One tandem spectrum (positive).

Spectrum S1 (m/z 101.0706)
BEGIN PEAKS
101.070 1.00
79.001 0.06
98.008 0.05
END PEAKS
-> Tentative composition C4H9N2O+. A better scan would help confirm this. Retention 770 s.

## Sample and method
Organism: Citrus sinensis
Mass spectrometer: maXis 4G
Preparation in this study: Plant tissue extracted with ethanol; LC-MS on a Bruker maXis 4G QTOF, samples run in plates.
Material: Roots
Hlb disease rating: 4
Health: Sick
Genotype: rootstock: Sour Orange
Strain: Parson Brown
Project: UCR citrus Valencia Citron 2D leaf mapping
